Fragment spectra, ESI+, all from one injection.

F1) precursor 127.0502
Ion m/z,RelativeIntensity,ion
56.965,2,
82.029,2,C4H4NO+
82.065,6,
84.045,8,C4H6NO+
84.081,10,
84.960,14,
86.097,2,
100.076,2,
102.970,4,
108.011,10,
109.040,7,C5H5N2O+
110.024,29,C5H4NO2+
120.981,2,
127.050,100,C5H7N2O2+ precursor
Interpretation: [M+H]+ of C5H6N2O2; a weak lead is Thymine, Cc1cnc(O)nc1O or something close to it. Retention 0.4 min.
Ranked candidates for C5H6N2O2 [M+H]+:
  Thymine, Cc1cnc(O)nc1O, p=0.50
  none of these, p=0.50

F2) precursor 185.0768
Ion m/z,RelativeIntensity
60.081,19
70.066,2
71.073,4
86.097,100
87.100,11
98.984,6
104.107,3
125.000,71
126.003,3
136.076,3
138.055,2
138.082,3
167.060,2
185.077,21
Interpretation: Composition C5H15NO4P+; not identified further. What was isolated is the M+1 isotope of that ion. Retention 0.3 min.

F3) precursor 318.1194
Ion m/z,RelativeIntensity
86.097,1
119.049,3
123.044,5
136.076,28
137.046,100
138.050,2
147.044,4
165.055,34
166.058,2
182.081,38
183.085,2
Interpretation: Ranked ion formulas (unconfirmed): C14H24NO3S2+ (score 0.76, explains 97%); C14H16N5O4+ (score 0.24, explains 89%). Top candidate: [M+H]+ of C14H23NO3S2. Assuming C14H24NO3S2+: fragment formulas: 182.081 C9H12NO3+, 165.055 C9H9O3+, 137.046 C5H13S2+, 136.076 C8H10NO+, 123.044 C7H7O2+. Retention 0.3 min.

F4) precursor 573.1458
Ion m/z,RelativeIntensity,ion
69.034,1,
97.029,49,C5H5O2+
112.051,56,C4H6N3O+
136.062,100,C5H6N5+
181.050,2,
226.083,3,
227.067,2,
232.083,2,
244.093,3,
309.037,2,
330.061,2,
348.071,16,
444.093,2,
462.103,3,
Interpretation: [M+H]+ of C19H25N8O11P; a weak lead is Nc1ccn(C2OC(CO)C(O)C2OP(=O)(O)OCC2OC(n3cnc4c(N)ncnc43)C(O)C2O)c(=O)n1 or something close to it. Retention 0.4 min.
Ranked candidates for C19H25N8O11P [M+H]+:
  Nc1ccn(C2OC(COP(=O)(O)OC3C(CO)OC(n4cnc5c(N)ncnc54)C3O)C(O)C2O)c(=O)n1, p=0.30
  Nc1ccn(C2OC(CO)C(O)C2OP(=O)(O)OCC2OC(n3cnc4c(N)ncnc43)C(O)C2O)c(=O)n1, p=0.14
  CpA, Nc1ccn(C2OC(CO)C(OP(=O)(O)OCC3OC(n4cnc5c(N)ncnc54)C(O)C3O)C2O)c(=O)n1, p=0.12
  Nc1ccn(C2OC(COP(=O)(O)OC3C(O)C(CO)OC3n3cnc4c(N)ncnc43)C(O)C2O)c(=O)n1, p=0.07
  none of these, p=0.37

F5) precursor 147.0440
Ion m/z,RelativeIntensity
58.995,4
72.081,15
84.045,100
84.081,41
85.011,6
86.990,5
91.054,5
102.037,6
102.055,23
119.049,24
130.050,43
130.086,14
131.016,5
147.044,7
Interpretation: Mass differences fit CO to 119.049. Fragments with one fitting formula: 84.081 C5H10N+, 84.045 C4H6NO+, 72.081 C4H10N+. Possible markers: 84.081 (lysine or pipecolate immonium), 84.045 (glutamate or glutamine fragment). Retention 0.4 min.

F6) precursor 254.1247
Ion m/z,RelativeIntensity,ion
72.081,10,C4H10N+
84.081,1,
100.022,1,
116.071,1,
118.086,12,C5H12NO2+
122.027,3,
123.044,2,
126.022,7,
137.046,100,C5H5N4O+
138.050,2,
146.027,1,
147.045,1,
165.055,2,
208.097,5,
Interpretation: Ion formula probably C10H16N5O3+. Retention 0.3 min.
Ranked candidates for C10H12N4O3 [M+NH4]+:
  Didanosine, O=c1nc[nH]c2c1ncn2C1CCC(CO)O1, p=0.30
  none of these, p=0.70

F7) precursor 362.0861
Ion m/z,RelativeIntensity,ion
72.081,3,
81.034,20,C5H5O+
86.097,3,
97.029,7,C5H5O2+
113.000,5,CH6O4P+
132.102,2,
136.062,100,C5H6N5+
137.066,2,
152.057,99,C5H6N5O+
153.061,2,
165.055,2,
179.010,2,
182.082,2,
362.086,5,C11H17N5O7P+ precursor
Interpretation: Ion formula probably C11H17N5O7P+. Class: Purine nucleotides. Retention 0.4 min.
Ranked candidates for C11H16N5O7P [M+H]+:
  COP(=O)(O)OC1C(CO)OC(n2cnc3c(N)ncnc32)C1O, p=0.30
  COP(=O)(O)OCC1OC(n2cnc3c(N)ncnc32)C(O)C1O, p=0.03
  none of these, p=0.67

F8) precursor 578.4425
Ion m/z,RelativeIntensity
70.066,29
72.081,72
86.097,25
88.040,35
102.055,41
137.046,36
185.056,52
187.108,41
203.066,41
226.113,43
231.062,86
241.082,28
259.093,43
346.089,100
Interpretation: Fragments with one fitting formula: 137.046 C5H5N4O+, 102.055 C4H8NO2+, 88.040 C3H6NO2+, 86.097 C5H12N+, 72.081 C4H10N+, 70.066 C4H8N+. Possible markers: 86.097 (leucine or isoleucine immonium), 70.066 (proline immonium). Retention 0.4 min.
